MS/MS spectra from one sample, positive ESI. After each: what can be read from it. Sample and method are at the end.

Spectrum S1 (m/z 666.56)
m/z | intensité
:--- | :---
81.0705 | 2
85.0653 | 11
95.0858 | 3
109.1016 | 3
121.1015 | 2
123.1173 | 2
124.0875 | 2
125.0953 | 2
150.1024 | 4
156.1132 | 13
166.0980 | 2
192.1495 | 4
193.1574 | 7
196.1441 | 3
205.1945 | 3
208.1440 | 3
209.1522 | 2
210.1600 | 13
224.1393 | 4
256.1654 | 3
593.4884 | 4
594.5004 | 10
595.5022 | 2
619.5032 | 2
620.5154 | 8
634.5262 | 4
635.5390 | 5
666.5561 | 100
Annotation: Low-mass fragments fit 156.1132 C7H14N3O+, 150.1024 C8H12N3+, 123.1173 C9H15+, 121.1015 C9H13+, 109.1016 C8H13+, 95.0858 C7H11+, 85.0653 C5H9O+, 81.0705 C6H9+. Elutes at 7.4 min.

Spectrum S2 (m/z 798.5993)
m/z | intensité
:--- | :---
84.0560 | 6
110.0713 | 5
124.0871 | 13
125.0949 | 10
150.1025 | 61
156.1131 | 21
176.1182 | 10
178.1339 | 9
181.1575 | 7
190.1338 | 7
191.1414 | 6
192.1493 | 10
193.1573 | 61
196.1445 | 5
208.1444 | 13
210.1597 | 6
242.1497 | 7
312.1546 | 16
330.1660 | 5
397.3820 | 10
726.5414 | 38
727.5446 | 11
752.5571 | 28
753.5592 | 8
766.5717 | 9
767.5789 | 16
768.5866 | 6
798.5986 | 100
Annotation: Low-mass fragments fit 156.1131 C7H14N3O+, 150.1025 C8H12N3+, 124.0871 C6H10N3+, 110.0713 C5H8N3+. Elutes at 7.4 min.

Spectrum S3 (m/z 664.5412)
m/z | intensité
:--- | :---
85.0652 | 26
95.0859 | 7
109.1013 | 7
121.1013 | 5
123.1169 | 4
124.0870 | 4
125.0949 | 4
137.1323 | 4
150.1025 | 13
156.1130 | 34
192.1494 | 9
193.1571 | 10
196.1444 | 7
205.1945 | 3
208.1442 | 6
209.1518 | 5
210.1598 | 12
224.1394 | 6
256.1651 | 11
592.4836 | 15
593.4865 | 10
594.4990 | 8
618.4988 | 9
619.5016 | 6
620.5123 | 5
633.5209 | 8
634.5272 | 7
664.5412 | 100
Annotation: Low-mass fragments fit 156.1130 C7H14N3O+, 150.1025 C8H12N3+, 137.1323 C10H17+, 124.0870 C6H10N3+, 123.1169 C9H15+, 121.1013 C9H13+, 109.1013 C8H13+, 95.0859 C7H11+, 85.0652 C5H9O+. Elutes at 7.4 min.

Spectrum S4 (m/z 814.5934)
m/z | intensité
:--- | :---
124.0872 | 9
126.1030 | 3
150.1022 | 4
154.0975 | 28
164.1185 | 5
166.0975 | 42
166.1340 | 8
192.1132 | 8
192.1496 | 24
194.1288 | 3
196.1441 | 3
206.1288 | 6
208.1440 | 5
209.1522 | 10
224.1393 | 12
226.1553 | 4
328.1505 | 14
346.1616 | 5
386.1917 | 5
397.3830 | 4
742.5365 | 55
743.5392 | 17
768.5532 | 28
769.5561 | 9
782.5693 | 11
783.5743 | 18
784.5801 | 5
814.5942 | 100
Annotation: Low-mass fragments fit 166.1340 C9H16N3+, 166.0975 C8H12N3O+, 164.1185 C9H14N3+, 154.0975 C7H12N3O+, 150.1022 C8H12N3+, 124.0872 C6H10N3+. Elutes at 7.4 min.

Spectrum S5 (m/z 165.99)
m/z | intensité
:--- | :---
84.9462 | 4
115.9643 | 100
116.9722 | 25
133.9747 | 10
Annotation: Reads as inorganic or metal-containing ion. Elutes at 7.4 min.

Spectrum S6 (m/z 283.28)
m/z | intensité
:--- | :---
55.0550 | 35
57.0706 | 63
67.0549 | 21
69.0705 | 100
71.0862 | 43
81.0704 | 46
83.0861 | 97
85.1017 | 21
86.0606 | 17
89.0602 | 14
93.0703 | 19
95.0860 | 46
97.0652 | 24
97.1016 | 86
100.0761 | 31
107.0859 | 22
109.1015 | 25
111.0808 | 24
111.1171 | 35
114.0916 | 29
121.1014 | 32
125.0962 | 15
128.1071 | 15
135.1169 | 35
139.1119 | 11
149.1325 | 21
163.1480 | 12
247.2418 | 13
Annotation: Low-mass fragments fit 83.0861 C6H11+, 81.0704 C6H9+, 71.0862 C5H11+, 69.0705 C5H9+, 67.0549 C5H7+, 57.0706 C4H9+, 55.0550 C4H7+. Elutes at 7.4 min.

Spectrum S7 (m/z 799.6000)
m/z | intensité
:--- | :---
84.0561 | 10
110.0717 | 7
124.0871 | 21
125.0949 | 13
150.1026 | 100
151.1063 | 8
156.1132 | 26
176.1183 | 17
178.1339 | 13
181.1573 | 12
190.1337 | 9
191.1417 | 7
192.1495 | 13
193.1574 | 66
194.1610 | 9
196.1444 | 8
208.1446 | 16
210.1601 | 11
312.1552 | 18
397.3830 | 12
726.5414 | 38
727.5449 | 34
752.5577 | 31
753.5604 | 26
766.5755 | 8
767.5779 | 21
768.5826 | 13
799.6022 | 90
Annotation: Low-mass fragments fit 156.1132 C7H14N3O+, 150.1026 C8H12N3+, 124.0871 C6H10N3+. Elutes at 7.5 min.

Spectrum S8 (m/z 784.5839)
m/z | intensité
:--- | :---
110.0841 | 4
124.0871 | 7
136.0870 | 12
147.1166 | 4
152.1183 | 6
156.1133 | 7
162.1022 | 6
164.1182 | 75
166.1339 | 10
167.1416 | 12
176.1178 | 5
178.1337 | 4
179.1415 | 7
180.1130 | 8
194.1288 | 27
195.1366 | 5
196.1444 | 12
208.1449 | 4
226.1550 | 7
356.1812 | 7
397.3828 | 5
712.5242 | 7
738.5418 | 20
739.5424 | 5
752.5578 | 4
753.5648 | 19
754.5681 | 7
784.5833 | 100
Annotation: Low-mass fragments fit 166.1339 C9H16N3+, 164.1182 C9H14N3+, 162.1022 C9H12N3+, 156.1133 C7H14N3O+, 152.1183 C8H14N3+, 147.1166 C11H15+, 136.0870 C7H10N3+, 124.0871 C6H10N3+. Elutes at 7.5 min.

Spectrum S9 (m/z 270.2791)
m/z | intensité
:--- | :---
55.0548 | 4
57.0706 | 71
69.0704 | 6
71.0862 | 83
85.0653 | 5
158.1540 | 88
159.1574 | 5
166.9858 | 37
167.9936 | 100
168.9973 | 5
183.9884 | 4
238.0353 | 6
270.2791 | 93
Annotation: Low-mass fragments fit 71.0862 C5H11+, 69.0704 C5H9+, 57.0706 C4H9+. Elutes at 7.5 min.

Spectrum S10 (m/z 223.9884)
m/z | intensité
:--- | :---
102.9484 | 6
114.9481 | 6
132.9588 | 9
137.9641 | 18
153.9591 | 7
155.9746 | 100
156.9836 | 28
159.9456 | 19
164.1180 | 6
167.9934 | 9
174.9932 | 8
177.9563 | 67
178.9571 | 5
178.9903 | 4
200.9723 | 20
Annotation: Reads as inorganic or metal-containing ion. Elutes at 7.5 min.

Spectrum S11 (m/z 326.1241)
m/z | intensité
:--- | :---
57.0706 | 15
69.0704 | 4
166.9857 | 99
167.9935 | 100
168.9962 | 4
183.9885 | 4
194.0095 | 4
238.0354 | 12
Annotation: Low-mass fragments fit 57.0706 C4H9+. Elutes at 7.5 min.

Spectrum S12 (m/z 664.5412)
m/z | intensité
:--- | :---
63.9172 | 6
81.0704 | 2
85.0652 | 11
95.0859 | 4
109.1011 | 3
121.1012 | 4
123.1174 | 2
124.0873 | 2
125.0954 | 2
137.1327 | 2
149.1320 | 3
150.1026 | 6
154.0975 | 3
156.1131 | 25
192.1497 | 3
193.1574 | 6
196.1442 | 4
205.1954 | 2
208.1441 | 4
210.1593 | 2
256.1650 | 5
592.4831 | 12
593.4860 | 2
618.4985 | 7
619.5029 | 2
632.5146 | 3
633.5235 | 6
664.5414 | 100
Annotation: Low-mass fragments fit 156.1131 C7H14N3O+, 154.0975 C7H12N3O+, 150.1026 C8H12N3+, 149.1320 C11H17+, 137.1327 C10H17+, 124.0873 C6H10N3+, 123.1174 C9H15+, 121.1012 C9H13+, 109.1011 C8H13+, 95.0859 C7H11+, 85.0652 C5H9O+, 81.0704 C6H9+. Elutes at 7.5 min.

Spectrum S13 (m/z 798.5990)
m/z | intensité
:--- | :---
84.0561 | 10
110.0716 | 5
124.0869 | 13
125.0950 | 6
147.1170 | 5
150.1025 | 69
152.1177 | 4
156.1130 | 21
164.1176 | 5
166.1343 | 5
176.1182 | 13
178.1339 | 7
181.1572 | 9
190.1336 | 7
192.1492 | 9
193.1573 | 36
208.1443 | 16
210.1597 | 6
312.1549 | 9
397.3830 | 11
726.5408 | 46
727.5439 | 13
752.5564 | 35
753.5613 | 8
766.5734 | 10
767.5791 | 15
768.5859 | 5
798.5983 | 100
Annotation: Low-mass fragments fit 156.1130 C7H14N3O+, 152.1177 C8H14N3+, 150.1025 C8H12N3+, 147.1170 C11H15+, 124.0869 C6H10N3+. Elutes at 7.5 min.

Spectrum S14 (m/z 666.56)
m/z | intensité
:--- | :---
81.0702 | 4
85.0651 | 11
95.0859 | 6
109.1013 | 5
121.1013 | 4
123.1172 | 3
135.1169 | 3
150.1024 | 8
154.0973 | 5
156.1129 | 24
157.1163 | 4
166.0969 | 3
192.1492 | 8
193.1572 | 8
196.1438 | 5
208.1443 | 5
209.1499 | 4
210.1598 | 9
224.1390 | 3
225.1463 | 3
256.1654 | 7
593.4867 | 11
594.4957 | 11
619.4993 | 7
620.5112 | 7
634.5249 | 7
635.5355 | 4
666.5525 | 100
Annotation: Low-mass fragments fit 166.0969 C8H12N3O+, 156.1129 C7H14N3O+, 154.0973 C7H12N3O+, 150.1024 C8H12N3+, 135.1169 C10H15+, 123.1172 C9H15+, 121.1013 C9H13+, 109.1013 C8H13+, 95.0859 C7H11+, 85.0651 C5H9O+, 81.0702 C6H9+. Elutes at 7.5 min.

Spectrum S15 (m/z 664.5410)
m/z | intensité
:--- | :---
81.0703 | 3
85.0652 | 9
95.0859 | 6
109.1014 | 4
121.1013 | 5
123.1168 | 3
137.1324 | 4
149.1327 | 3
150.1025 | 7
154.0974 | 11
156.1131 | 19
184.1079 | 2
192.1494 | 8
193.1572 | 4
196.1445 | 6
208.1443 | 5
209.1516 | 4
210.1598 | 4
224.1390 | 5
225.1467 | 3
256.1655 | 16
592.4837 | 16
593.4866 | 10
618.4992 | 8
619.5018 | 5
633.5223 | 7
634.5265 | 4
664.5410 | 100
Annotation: Low-mass fragments fit 156.1131 C7H14N3O+, 154.0974 C7H12N3O+, 150.1025 C8H12N3+, 149.1327 C11H17+, 137.1324 C10H17+, 123.1168 C9H15+, 121.1013 C9H13+, 109.1014 C8H13+, 95.0859 C7H11+, 85.0652 C5H9O+, 81.0703 C6H9+. Elutes at 7.5 min.

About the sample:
Sample origin: Euphorbiaceae
Mass spectrometer: Q-Exactive Plus
Preparation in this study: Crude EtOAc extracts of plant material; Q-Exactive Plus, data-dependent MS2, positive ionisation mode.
Extract: ethyl acetate
Setting: New Caledonia
Material: plant crude extract
Method: Q-Exactive Plus, ddMS2, positive mode
Dataset: New Caledonian Euphorbiaceae part1
